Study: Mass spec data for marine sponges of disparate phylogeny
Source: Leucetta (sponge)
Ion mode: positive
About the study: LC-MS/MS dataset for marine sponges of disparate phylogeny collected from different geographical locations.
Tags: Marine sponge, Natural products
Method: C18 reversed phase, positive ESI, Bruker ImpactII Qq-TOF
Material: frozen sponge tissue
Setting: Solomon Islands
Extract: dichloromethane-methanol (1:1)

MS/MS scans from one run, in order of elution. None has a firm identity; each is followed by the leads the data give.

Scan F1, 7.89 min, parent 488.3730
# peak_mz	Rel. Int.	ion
470.3625	1.00	C30H48NO3+ (H2O lost)
471.3660	0.31
488.3733	0.21	precursor
452.3522	0.12	C30H46NO2+ (2 H2O lost)
91.0543	0.12	C7H7+
105.0699	0.10	C8H9+
131.0854	0.09
117.0699	0.09	C9H9+
129.0698	0.07	C10H9+
472.3711	0.06
ID: Likely formula C30H49NO4 ([M+H]+, ion C30H50NO4+). Estimated probability 0.85.

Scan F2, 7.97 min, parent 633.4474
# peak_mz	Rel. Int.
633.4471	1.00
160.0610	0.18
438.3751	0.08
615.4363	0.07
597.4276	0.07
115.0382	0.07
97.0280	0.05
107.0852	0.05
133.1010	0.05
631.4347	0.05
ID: Neutral losses: H2O to 615.4363, 2 H2O to 597.4276. Candidate ion formulas, none certain: C36H61N2O7+ (100% of fragment height). The first would be C36H60N2O7 as [M+H]+. Under C36H61N2O7+: main product ions: 615.4363 C36H59N2O6+, 597.4276 C36H57N2O5+, 438.3751 C30H48NO+, 160.0610 C6H10NO4+, 115.0382 C5H7O3+, 107.0852 C8H11+, 97.0280 C5H5O2+. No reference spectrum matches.

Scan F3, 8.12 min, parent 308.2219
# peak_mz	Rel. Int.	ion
299.2159	1.00
308.2210	0.45	precursor
91.0542	0.40	C7H7+
299.7185	0.36
290.2114	0.32	C18H28NO2+ (H2O lost)
105.0698	0.23	C8H9+
79.0545	0.22	C6H7+
81.0698	0.21	C6H9+
93.0701	0.18	C7H9+
95.0856	0.15	C7H11+
ID: Likely formula C18H29NO3 ([M+H]+, ion C18H30NO3+). Estimated probability 0.77.

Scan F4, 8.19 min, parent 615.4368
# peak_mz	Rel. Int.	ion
615.4374	1.00	precursor
597.4272	0.81	C36H57N2O5+ (H2O lost)
598.4295	0.30
579.4160	0.25	C36H55N2O4+ (2 H2O lost)
561.4064	0.11	C36H53N2O3+ (3 H2O lost)
142.0506	0.11	C6H8NO3+
515.4208	0.11	C32H55N2O3+
105.0703	0.09	C8H9+
580.4201	0.09
145.1007	0.08
ID: Ion formula probably C36H59N2O6+. Estimated probability 0.53.

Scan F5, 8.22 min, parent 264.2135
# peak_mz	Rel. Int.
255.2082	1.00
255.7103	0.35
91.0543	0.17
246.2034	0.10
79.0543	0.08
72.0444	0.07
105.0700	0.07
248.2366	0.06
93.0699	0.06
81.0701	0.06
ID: No formula scored well. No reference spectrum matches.

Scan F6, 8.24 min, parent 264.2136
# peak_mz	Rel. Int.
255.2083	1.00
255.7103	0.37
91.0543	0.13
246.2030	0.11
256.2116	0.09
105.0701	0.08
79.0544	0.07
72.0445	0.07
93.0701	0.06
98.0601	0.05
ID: Neutral losses: H2O to 246.2030. No formula scored well. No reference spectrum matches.

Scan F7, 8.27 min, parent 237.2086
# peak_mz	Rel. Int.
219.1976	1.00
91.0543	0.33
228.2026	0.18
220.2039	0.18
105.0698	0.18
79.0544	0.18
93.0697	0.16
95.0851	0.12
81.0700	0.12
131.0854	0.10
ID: Neutral losses: H2O to 219.1976. No formula scored well. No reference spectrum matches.

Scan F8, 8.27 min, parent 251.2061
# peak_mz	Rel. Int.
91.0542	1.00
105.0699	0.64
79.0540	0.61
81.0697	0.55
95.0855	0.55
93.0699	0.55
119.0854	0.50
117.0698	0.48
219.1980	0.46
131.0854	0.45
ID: Candidate ion formulas, none certain: C10H27N4O3+ (87% of fragment height). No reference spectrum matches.

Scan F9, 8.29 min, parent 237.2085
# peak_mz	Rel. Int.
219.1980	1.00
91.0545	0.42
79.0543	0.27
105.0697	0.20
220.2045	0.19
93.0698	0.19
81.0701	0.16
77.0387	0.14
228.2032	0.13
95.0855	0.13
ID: Neutral losses: H2O to 219.1980. No formula scored well. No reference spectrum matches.

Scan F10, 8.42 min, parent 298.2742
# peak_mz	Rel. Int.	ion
280.2634	1.00	C18H34NO+ (H2O lost)
281.2665	0.21
91.0540	0.12	C7H7+
79.0547	0.09	C6H7+
81.0700	0.08	C6H9+
93.0699	0.08	C7H9+
95.0853	0.07	C7H11+
105.0696	0.07	C8H9+
107.0851	0.05	C8H11+
119.0860	0.05	C9H11+
ID: A weak lead: SPB 18:2;O2, C18H35NO2, [M+H]+. Estimated probability 0.60.

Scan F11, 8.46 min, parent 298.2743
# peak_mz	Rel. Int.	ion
280.2633	1.00	C18H34NO+ (H2O lost)
281.2671	0.18
91.0543	0.10	C7H7+
81.0698	0.09	C6H9+
79.0543	0.08	C6H7+
95.0855	0.07	C7H11+
93.0702	0.07	C7H9+
105.0699	0.05	C8H9+
119.0846	0.04	C9H11+
82.0651	0.04
ID: A weak lead: SPB 18:2;O2, C18H35NO2, [M+H]+. Estimated probability 0.61.

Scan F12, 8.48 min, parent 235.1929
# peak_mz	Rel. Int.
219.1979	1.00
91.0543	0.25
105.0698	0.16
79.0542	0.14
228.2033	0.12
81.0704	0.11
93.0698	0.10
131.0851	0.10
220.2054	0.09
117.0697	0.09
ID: No formula scored well. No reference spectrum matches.

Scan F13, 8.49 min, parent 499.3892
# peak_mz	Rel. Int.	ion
499.3894	1.00	precursor
481.3782	0.20	C31H49N2O2+ (H2O lost)
91.0542	0.10	C7H7+
482.3817	0.07
93.0699	0.07	C7H9+
105.0700	0.06	C8H9+
131.0853	0.06
117.0694	0.06	C9H9+
119.0853	0.05	C9H11+
463.3682	0.05	C31H47N2O+ (2 H2O lost)
ID: Likely formula C31H50N2O3 ([M+H]+, ion C31H51N2O3+). Estimated probability 0.76.

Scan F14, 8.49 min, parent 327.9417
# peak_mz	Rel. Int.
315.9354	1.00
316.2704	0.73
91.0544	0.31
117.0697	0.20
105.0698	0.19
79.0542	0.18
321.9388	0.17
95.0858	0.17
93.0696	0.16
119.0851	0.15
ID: By mass alone: 119.0851 C9H11+, 117.0697 C9H9+, 105.0698 C8H9+, 95.0858 C7H11+, 93.0696 C7H9+, 91.0544 C7H7+, 79.0542 C6H7+. Often a marker: 91.0544 (benzyl or tropylium); isomers are possible. No formula scored well. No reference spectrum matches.

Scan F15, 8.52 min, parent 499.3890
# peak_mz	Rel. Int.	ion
499.3893	1.00	precursor
481.3792	0.19	C31H49N2O2+ (H2O lost)
91.0545	0.09	C7H7+
119.0855	0.07	C9H11+
105.0703	0.07	C8H9+
482.3830	0.06
131.0859	0.06
93.0701	0.05	C7H9+
117.0701	0.05	C9H9+
81.0698	0.05	C6H9+
ID: Likely formula C31H50N2O3 ([M+H]+, ion C31H51N2O3+). Estimated probability 0.76.

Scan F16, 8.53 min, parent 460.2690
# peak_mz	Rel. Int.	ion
119.0855	1.00	C9H11+
415.2117	0.43	C24H31O6+ (C2H7N lost)
135.0802	0.28	C9H11O+
107.0855	0.16	C8H11+
460.2707	0.13	precursor
416.2153	0.12
281.1388	0.12	C15H21O5+
120.0889	0.11
91.0543	0.07	C7H7+
458.3629	0.06
ID: Ion formula probably C26H38NO6+. Another ion of the same compound would help confirm this. Estimated probability 0.60.

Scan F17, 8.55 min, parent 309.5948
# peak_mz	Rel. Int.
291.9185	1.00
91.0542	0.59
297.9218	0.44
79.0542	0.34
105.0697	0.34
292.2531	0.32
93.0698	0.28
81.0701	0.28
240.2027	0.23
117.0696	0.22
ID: By mass alone: 105.0697 C8H9+, 93.0698 C7H9+, 91.0542 C7H7+, 81.0701 C6H9+, 79.0542 C6H7+. Often a marker: 91.0542 (benzyl or tropylium); isomers are possible. No formula scored well. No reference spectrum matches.

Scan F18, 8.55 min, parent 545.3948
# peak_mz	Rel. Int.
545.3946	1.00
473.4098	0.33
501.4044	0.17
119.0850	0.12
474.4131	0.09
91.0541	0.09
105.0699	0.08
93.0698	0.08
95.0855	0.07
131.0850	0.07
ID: Neutral losses: CO2 to 501.4044. By mass alone: 105.0699 C8H9+, 95.0855 C7H11+, 93.0698 C7H9+, 91.0541 C7H7+. Often a marker: 91.0541 (benzyl or tropylium); isomers are possible. Candidate ion formulas, none certain: C32H53N2O5+ (86% of fragment height). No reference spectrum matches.

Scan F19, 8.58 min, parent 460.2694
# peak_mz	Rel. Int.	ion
119.0853	1.00	C9H11+
415.2112	0.41	C24H31O6+ (C2H7N lost)
135.0803	0.27	C9H11O+
107.0854	0.12	C8H11+
460.2692	0.12	precursor
281.1380	0.12	C15H21O5+
416.2142	0.10
454.8828	0.09
120.0886	0.09
455.3856	0.07
ID: Ion formula probably C26H38NO6+. Another ion of the same compound would help confirm this. Estimated probability 0.57.

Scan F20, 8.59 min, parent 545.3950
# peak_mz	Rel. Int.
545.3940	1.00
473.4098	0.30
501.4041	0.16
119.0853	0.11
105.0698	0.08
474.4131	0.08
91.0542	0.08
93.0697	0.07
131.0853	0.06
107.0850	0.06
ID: Neutral losses: CO2 to 501.4041. By mass alone: 119.0853 C9H11+, 105.0698 C8H9+, 93.0697 C7H9+, 91.0542 C7H7+. Often a marker: 91.0542 (benzyl or tropylium); isomers are possible. Candidate ion formulas, none certain: C32H53N2O5+ (90% of fragment height). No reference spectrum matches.

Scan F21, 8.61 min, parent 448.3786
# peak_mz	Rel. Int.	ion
448.3783	1.00	precursor
430.3680	0.16	C28H48NO2+ (H2O lost)
303.9257	0.16
119.0855	0.14	C9H11+
93.0697	0.08	C7H9+
91.0542	0.07	C7H7+
95.0854	0.07	C7H11+
81.0698	0.07	C6H9+
79.0543	0.06	C6H7+
107.0855	0.06	C8H11+
ID: Likely formula C28H49NO3 ([M+H]+, ion C28H50NO3+). Estimated probability 0.73.

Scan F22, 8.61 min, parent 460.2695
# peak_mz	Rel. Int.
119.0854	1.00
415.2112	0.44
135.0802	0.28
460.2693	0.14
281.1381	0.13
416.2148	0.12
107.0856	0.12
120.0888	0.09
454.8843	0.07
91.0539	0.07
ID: Neutral losses: C2H7N to 415.2112. By mass alone: 119.0854 C9H11+, 107.0856 C8H11+, 91.0539 C7H7+. No formula scored well. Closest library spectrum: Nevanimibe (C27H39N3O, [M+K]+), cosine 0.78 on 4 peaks; too weak to name it.

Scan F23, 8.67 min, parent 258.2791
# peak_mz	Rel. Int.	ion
240.2684	1.00	C16H34N+ (H2O lost)
258.2790	0.35	precursor
241.2716	0.19
135.0803	0.07
107.0858	0.04
ID: Likely formula C16H35NO ([M+H]+, ion C16H36NO+). Estimated probability 0.70.
Structure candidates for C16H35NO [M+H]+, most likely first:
  14-(dimethylamino)tetradecan-2-ol, CC(O)CCCCCCCCCCCCN(C)C 6%
  1-aminohexadecan-2-ol, CCCCCCCCCCCCCCC(O)CN 5%
  none of these 89%

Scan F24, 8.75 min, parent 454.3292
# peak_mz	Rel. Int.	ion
454.3287	1.00	precursor
104.1069	0.67	C5H14NO+
184.0730	0.29	C5H15NO4P+
124.9997	0.18	C2H6O4P+
86.0965	0.12	C5H12N+
166.0631	0.06	C5H13NO3P+
105.1104	0.04
91.0539	0.03	C7H7+
452.3512	0.03
93.0695	0.02
ID: Likely the lipid LPC O-14:0 (C22H48NO6P, [M+H]+). Estimated probability 0.78.

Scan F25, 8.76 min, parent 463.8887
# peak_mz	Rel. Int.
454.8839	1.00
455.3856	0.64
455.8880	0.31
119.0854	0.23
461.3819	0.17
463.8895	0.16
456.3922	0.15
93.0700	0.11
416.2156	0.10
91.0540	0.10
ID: By mass alone: 119.0854 C9H11+, 93.0700 C7H9+, 91.0540 C7H7+. No formula scored well. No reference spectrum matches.

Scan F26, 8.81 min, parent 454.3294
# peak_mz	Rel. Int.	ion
454.3291	1.00	precursor
104.1071	0.70	C5H14NO+
184.0733	0.28	C5H15NO4P+
124.9996	0.16	C2H6O4P+
86.0966	0.13	C5H12N+
166.0634	0.04	C5H13NO3P+
105.1103	0.04
313.2736	0.02
91.0544	0.02
105.0697	0.02
ID: Likely the lipid LPC O-14:0 (C22H48NO6P, [M+H]+). Estimated probability 0.79.

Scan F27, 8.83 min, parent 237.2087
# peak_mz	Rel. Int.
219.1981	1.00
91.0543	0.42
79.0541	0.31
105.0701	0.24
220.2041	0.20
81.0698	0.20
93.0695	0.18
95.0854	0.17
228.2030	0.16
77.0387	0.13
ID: Neutral losses: H2O to 219.1981. No formula scored well. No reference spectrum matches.

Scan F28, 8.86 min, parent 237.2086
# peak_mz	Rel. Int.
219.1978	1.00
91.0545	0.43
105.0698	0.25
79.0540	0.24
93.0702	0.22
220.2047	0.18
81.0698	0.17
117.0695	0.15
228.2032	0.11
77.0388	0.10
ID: Neutral losses: H2O to 219.1978. No formula scored well. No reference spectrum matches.

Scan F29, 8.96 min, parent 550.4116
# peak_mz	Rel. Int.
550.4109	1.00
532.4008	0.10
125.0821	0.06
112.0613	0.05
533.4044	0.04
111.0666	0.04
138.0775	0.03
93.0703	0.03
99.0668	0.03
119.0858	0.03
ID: Neutral losses: H2O to 532.4008. By mass alone: 119.0858 C9H11+, 93.0703 C7H9+. No formula scored well. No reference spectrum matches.

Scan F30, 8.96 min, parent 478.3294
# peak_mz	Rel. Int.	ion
478.3291	1.00	precursor
104.1072	0.88	C5H14NO+
184.0732	0.44	C5H15NO4P+
475.3969	0.28
124.9997	0.21	C2H6O4P+
86.0967	0.13	C5H12N+
476.3744	0.12
476.3977	0.12
460.3787	0.11
119.0858	0.09	C9H11+
ID: Likely the lipid LPC O-16:2 (C24H48NO6P, [M+H]+). Estimated probability 0.78.

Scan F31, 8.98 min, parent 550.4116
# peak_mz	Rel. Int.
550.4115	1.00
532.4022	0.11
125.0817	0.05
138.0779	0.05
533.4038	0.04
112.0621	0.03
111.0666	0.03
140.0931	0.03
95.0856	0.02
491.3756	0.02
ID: Neutral losses: H2O to 532.4022. By mass alone: 95.0856 C7H11+. No formula scored well. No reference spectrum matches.

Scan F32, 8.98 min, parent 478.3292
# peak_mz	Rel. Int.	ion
478.3299	1.00	precursor
104.1071	0.81	C5H14NO+
184.0734	0.35	C5H15NO4P+
124.9999	0.23	C2H6O4P+
475.3967	0.21
86.0968	0.17	C5H12N+
119.0854	0.09	C9H11+
460.3774	0.09
476.3789	0.09
341.9386	0.08
ID: Likely the lipid LPC O-16:2 (C24H48NO6P, [M+H]+). Estimated probability 0.78.

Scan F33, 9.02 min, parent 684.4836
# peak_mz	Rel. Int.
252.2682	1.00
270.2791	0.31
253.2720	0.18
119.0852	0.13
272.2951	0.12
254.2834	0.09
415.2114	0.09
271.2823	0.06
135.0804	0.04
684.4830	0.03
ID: By mass alone: 119.0852 C9H11+. Candidate ion formulas, none certain: C41H66NO7+ (83% of fragment height); C34H71NO10P+ (83% of fragment height). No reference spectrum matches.

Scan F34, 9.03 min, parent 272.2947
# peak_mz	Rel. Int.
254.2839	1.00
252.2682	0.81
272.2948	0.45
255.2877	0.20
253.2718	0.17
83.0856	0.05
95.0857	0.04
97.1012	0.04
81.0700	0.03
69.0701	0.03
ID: Composition C17H38NO+; not identified further.
